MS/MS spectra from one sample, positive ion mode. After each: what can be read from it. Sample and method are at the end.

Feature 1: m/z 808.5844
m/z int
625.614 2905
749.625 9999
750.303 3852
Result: The ion is C44H84NNaO8P+. This scan alone may not settle the call. Some main peaks are unassigned, so the spectrum may be mixed. RT 1246 s.

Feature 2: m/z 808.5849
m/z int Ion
146.983 9999 C2H5NaO4P+
184.074 542
265.254 508 C18H33O+
467.256 687 C23H41NaO6P+
603.538 4440 C39H71O4+
625.520 6806
749.513 1888 C41H75NaO8P+ (loss of C3H9N)
808.586 609 precursor
Result: Tentatively the lipid PC 36:2 (C44H84NO8P, [M+Na]+). This scan alone may not settle the call. Estimated probability 0.67. RT 1255 s.

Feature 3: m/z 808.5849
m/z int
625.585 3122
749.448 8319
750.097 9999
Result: Ion formula probably C44H84NNaO8P+. This scan alone may not settle the call. Some main peaks are unassigned, so the spectrum may be mixed. RT 1255 s.

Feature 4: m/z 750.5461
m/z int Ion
184.111 2798 C6H19NO3P+
185.149 505
359.346 3364
392.366 9999
626.673 662
732.619 1904
Result: Tentatively the lipid PE 38:4 (C43H78NO8P, [M+H-H2O]+). Estimated probability 0.68. RT 1259 s.

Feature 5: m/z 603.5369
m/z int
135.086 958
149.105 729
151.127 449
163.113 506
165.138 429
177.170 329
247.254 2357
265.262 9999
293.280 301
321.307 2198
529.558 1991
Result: The ion is C39H71O4+. This scan alone may not settle the call. Some main peaks are unassigned, so the spectrum may be mixed. RT 1266 s.

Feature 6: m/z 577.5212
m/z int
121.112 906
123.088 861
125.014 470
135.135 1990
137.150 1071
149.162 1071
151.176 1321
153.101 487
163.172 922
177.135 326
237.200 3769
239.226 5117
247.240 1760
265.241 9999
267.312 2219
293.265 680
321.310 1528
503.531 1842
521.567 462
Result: Ion formula probably C37H69O4+. This scan alone may not settle the call. Some main peaks are unassigned, so the spectrum may be mixed. RT 1269 s.

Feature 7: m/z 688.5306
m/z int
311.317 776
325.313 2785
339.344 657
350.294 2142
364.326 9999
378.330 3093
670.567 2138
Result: Likely formula C38H74NO7P ([M+H]+, ion C38H75NO7P+). Likely class: Glycerophospholipids. This scan alone may not settle the call. Estimated probability 0.93. RT 1270 s.

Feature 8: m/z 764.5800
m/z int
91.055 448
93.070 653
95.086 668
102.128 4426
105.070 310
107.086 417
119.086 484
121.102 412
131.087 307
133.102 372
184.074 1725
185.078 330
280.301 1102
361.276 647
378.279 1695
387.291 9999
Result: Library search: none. Formula: undetermined. Low-mass fragments fit 102.128 C6H16N+, 95.086 C7H11+, 93.070 C7H9+. RT 1282 s.

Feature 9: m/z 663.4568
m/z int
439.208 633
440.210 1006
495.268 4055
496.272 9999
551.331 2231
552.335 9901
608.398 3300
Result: Likely Tris(2,4-di-tert-butylphenyl)phosphate, CC(C)(C)c1ccc(OP(=O)(Oc2ccc(C(C)(C)C)cc2C(C)(C)C)Oc2ccc(C(C)(C)C)cc2C(C)(C)C)c(C(C)(C)C)c1 (C42H63O4P, [M+H]+). RT 1283 s.

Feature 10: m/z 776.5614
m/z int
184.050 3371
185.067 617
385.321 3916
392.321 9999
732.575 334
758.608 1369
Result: The ion is C45H79NO7P+. This scan alone may not settle the call. RT 1296 s.

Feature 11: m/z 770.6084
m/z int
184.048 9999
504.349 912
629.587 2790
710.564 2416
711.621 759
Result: Ion formula probably C44H85NO7P+. This scan alone may not settle the call. RT 1299 s.

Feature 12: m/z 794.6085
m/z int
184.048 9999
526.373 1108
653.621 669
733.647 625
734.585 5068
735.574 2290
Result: Ion formula probably C46H85NO7P+. This scan alone may not settle the call. RT 1301 s.

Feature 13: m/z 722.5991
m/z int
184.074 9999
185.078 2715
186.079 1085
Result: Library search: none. Candidate ion formulas, none certain: C45H82NNaO2P+ (score 0.19, explains 75%). RT 1302 s.

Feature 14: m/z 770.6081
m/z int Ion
146.983 1219 C2H5NaO4P+
184.074 9999
564.546 867
565.549 681
586.528 423
587.531 301
710.521 2512
711.524 2459
770.601 919 precursor
Result: Ion formula probably C42H86NNaO7P+. Likely class: Glycerophospholipids. Estimated probability 0.81. RT 1308 s.

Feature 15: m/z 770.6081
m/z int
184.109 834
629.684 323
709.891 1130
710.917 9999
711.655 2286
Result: Ion formula probably C44H85NO7P+. Some main peaks are unassigned, so the spectrum may be mixed. RT 1308 s.

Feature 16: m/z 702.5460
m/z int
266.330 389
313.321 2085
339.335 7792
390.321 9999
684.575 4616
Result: Ion formula probably C39H77NO7P+. This scan alone may not settle the call. Some main peaks are unassigned, so the spectrum may be mixed. RT 1311 s.

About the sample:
Organism or sample type: Homo sapiens
Instrument: LTQ Orbitrap Velos
Study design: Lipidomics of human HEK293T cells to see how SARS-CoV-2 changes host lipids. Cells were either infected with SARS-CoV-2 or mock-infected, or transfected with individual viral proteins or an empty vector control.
Sample metadata: time: 48 h; strain: HEK293T; material: cells
Project: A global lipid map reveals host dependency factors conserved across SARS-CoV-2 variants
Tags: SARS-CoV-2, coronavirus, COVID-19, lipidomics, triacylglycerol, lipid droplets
